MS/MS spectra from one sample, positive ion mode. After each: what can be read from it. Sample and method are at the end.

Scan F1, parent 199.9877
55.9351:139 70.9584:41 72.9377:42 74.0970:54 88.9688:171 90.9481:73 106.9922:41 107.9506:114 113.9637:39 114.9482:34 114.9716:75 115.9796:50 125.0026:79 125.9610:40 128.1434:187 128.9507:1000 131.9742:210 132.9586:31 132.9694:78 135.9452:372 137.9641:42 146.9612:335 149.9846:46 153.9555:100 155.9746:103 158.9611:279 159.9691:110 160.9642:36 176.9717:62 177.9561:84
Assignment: Reads as inorganic or metal-containing ion. RT = 5 s

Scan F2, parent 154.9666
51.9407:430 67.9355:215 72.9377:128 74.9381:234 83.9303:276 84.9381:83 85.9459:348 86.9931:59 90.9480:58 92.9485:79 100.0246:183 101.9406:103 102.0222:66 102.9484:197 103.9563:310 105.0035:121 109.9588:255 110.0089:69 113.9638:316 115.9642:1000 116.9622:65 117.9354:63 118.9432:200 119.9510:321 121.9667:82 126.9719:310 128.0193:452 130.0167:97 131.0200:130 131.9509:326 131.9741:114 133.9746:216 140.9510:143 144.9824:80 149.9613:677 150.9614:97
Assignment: Reads as inorganic or metal-containing ion. RT = 12 s

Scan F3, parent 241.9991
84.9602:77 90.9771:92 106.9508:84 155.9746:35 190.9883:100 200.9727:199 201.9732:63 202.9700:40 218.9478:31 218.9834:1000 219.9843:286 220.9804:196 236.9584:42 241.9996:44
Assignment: Reads as inorganic or metal-containing ion. RT = 13 s

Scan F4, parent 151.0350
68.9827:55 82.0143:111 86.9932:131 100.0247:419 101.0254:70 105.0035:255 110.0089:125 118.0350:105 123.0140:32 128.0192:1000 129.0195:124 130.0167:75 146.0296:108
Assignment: Likely magnesium adduct ion: MgC5H7N2O2+. RT = 6 s

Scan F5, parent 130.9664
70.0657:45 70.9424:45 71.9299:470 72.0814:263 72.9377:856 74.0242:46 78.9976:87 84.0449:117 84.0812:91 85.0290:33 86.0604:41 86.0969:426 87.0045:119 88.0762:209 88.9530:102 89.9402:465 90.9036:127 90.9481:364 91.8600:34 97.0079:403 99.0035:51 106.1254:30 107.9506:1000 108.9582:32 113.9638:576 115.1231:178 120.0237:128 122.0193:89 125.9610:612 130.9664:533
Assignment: Likely iron adduct ion: FeC2H5NO2+. RT = 5 s

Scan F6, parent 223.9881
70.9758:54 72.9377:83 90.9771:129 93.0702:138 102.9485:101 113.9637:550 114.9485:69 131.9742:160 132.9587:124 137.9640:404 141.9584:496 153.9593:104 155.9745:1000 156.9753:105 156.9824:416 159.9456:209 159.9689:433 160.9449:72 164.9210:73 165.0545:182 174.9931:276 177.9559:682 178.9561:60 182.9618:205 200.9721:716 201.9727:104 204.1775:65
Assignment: Reads as inorganic or metal-containing ion. RT = 6 s

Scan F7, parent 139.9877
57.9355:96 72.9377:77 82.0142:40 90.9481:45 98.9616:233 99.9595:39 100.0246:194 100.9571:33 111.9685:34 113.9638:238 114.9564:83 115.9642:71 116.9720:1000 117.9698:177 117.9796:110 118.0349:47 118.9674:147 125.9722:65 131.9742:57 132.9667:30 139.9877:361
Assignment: Reads as inorganic or metal-containing ion. RT = 12 s

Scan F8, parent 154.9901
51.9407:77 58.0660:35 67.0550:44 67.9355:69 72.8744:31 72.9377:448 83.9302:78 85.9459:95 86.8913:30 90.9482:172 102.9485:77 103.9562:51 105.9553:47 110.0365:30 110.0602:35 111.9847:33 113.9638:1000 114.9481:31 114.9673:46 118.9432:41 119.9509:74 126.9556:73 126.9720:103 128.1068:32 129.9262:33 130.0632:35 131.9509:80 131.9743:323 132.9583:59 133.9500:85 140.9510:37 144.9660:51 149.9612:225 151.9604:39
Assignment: Reads as inorganic or metal-containing ion. RT = 8 s

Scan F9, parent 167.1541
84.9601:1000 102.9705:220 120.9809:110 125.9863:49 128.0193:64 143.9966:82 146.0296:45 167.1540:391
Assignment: Tentative composition C10H19N2+. The call may need more than this one scan. Much of the strong signal is not assigned to this ion. RT = 9 s

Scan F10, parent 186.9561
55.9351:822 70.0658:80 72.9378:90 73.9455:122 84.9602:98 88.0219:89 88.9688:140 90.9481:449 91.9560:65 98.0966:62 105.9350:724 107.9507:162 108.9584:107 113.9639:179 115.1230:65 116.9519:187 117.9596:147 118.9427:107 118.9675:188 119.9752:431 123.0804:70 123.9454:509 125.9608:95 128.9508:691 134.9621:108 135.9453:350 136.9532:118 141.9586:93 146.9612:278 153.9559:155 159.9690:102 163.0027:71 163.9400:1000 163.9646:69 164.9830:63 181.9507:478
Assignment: Reads as inorganic or metal-containing ion. RT = 7 s

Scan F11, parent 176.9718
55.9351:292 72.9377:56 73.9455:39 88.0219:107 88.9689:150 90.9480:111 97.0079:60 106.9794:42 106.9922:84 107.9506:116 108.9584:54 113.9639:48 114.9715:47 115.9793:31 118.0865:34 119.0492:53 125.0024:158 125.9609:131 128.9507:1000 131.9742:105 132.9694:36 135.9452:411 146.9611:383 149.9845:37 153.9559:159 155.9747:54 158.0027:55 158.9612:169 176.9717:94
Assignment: Reads as inorganic or metal-containing ion. RT = 4 s

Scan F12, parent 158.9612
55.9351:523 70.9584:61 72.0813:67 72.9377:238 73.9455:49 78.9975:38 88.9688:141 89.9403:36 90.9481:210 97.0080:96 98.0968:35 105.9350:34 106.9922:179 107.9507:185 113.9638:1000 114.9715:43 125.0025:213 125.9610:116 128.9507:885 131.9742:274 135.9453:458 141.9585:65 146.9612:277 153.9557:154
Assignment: Reads as inorganic or metal-containing ion. RT = 3 s

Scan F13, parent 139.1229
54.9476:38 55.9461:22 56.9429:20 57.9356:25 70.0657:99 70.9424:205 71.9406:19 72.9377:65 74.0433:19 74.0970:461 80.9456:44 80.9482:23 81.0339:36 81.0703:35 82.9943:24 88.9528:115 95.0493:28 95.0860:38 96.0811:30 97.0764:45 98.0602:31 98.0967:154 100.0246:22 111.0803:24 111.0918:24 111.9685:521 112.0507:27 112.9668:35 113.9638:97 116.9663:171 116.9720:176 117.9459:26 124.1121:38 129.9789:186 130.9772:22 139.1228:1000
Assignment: Tentative composition C8H15N2+. The call may need more than this one scan. RT = 5 s

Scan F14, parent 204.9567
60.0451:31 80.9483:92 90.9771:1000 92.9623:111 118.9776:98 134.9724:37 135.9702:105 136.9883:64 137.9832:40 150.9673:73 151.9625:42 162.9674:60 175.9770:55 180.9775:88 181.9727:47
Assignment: Reads as inorganic or metal-containing ion. RT = 13 s

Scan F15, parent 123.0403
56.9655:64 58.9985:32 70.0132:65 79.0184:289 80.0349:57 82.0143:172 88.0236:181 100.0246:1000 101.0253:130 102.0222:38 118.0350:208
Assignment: Likely magnesium adduct ion: MgC4H7N2O+. This scan alone may not settle the call. RT = 13 s

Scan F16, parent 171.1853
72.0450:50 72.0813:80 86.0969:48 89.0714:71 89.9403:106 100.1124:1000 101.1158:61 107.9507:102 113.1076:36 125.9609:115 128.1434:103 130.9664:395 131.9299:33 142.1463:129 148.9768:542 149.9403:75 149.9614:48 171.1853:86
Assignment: Ion C10H23N2+, likely [M+H]+ of C10H22N2; structure open. Much of the strong signal is not assigned to this ion. RT = 4 s

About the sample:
Mass spectrometer: Q Exactive
Sample metadata: run type: pooled QC
Project: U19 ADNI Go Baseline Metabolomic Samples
Keywords: plasma
